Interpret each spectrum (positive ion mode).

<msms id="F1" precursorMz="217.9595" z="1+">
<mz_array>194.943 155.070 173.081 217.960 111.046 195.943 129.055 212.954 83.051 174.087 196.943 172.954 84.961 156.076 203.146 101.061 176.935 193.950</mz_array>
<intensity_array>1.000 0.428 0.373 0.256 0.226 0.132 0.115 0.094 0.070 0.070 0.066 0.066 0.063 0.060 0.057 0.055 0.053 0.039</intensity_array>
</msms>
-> Reads as inorganic or metal-containing ion. This scan alone may not settle the call. Elutes at 17 s.

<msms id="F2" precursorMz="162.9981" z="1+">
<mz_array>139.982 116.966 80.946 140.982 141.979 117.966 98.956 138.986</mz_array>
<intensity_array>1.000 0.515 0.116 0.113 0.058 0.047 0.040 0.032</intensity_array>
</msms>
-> Reads as inorganic or metal-containing ion. Elutes at 17 s.

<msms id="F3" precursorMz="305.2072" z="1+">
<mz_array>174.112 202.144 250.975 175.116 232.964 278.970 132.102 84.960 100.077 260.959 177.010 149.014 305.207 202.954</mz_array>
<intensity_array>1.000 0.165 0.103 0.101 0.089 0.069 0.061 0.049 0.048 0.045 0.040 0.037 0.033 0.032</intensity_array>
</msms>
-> Formula candidates: C14H29N2O5+ (score 0.17, explains 35%). Elutes at 20 s.

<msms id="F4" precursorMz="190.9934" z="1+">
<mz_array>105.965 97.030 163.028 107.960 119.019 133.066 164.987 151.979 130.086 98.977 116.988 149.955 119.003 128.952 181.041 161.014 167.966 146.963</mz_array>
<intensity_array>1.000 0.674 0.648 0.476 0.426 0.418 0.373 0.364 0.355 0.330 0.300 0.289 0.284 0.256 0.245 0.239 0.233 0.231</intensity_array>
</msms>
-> Reads as inorganic or metal-containing ion. This scan alone may not settle the call. Elutes at 18 s.

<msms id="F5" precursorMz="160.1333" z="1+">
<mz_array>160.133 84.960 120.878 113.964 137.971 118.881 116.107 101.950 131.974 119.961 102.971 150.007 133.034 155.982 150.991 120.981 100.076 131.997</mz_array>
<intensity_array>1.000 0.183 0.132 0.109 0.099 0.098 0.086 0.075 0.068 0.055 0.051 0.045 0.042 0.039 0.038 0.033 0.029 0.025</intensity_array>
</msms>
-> Best ion formula, uncertain: C8H18NO2+. Elutes at 21 s.

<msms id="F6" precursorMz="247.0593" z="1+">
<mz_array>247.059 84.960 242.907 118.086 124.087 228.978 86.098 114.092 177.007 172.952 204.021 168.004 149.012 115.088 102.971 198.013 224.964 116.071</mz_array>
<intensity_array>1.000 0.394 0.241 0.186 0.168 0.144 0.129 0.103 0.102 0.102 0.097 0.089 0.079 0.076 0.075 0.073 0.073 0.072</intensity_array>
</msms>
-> Fragments with one fitting formula: 124.087 C6H10N3+, 118.086 C5H12NO2+, 116.071 C5H10NO2+, 114.092 C6H12NO+. Elutes at 19 s.

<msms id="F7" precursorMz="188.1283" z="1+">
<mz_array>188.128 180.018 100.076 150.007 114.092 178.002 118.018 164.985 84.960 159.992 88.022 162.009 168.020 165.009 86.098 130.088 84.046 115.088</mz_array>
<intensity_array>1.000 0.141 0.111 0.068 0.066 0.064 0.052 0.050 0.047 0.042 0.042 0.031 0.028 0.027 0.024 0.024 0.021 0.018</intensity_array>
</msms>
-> Ion formula C9H18NO3+; adduct and structure open. This scan alone may not settle the call. Elutes at 18 s.

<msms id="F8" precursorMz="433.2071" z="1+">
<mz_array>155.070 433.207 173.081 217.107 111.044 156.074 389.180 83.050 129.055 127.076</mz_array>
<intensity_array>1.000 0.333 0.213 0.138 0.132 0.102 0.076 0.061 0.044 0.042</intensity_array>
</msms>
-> Tentatively 1,4,7,14,17,20-hexaoxacyclohexacosane-8,13,21,26-tetrone, O=C1CCCCC(=O)OCCOCCOC(=O)CCCCC(=O)OCCOCCO1 (C20H32O10, [M+H]+). Class: Carboxylic acids and derivatives. Elutes at 19 s.
Annotated peaks: 433.207 precursor; 389.180 C18H29O9+ loss of C2H4O; 217.107 C10H17O5+; 173.081 C8H13O4+; 129.055 C6H9O3+; 127.076 C7H11O2+; 111.044 C6H7O2+; 83.050 C5H7O+
Ranked candidates for C20H32O10 [M+H]+: 1,4,7,14,17,20-hexaoxacyclohexacosane-8,13,21,26-tetrone, O=C1CCCCC(=O)OCCOCCOC(=O)CCCCC(=O)OCCOCCO1: 0.67; none of these: 0.33

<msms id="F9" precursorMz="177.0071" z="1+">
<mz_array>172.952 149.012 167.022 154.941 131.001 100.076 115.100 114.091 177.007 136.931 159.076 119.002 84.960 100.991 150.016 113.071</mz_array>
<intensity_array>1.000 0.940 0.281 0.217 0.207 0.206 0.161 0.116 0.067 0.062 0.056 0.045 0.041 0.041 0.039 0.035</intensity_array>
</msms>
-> Reads as metal adduct ion. This scan alone may not settle the call. Elutes at 21 s.

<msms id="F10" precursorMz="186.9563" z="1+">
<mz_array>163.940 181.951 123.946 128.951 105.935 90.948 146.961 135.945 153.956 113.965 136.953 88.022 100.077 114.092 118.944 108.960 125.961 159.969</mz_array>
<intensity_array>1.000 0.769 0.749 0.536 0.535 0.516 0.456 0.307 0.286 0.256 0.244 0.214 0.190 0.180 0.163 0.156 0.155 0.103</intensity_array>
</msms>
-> Reads as inorganic or metal-containing ion. Elutes at 17 s.

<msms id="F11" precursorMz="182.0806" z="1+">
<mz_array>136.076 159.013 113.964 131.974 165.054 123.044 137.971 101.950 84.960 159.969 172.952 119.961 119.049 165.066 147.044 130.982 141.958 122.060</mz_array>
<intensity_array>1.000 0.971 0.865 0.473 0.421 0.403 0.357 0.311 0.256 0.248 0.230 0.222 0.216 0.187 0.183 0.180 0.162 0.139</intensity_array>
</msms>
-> Tentatively Tyrosine, NC(Cc1ccc(O)cc1)C(=O)O (C9H11NO3, [M+H]+). Some main peaks are unassigned, so the spectrum may be mixed. Elutes at 21 s.

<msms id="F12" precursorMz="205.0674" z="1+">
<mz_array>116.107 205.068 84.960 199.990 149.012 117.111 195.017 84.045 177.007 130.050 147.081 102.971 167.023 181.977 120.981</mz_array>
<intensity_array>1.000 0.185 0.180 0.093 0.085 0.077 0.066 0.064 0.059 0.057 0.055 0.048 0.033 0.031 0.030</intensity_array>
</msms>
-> Best ion formula, uncertain: C6H14NaO6+. This scan alone may not settle the call. Some main peaks are unassigned, so the spectrum may be mixed. Elutes at 19 s.

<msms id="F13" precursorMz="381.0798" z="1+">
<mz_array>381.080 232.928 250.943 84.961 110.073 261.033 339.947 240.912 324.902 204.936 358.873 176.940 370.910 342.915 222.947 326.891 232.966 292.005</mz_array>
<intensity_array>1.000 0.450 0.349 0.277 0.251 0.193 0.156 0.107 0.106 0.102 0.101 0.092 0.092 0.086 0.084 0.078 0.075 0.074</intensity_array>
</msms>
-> Reads as inorganic or metal-containing ion. Elutes at 20 s.

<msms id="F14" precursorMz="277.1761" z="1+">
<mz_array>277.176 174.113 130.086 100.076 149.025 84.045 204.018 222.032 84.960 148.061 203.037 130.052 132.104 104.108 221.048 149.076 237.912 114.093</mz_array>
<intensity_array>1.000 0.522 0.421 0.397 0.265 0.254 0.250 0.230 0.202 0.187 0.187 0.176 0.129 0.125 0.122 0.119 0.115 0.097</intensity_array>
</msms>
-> Ion formula C12H25N2O5+; adduct and structure open. This scan alone may not settle the call. Elutes at 19 s.

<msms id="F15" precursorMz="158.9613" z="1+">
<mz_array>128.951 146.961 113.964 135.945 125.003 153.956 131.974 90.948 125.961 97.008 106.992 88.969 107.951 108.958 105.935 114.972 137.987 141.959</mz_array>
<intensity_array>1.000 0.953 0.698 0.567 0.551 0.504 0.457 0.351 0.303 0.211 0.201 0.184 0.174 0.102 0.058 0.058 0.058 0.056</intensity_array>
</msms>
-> Reads as inorganic or metal-containing ion. Elutes at 17 s.

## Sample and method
Species: Homo sapiens
Mass spectrometer: Q Exactive
Preparation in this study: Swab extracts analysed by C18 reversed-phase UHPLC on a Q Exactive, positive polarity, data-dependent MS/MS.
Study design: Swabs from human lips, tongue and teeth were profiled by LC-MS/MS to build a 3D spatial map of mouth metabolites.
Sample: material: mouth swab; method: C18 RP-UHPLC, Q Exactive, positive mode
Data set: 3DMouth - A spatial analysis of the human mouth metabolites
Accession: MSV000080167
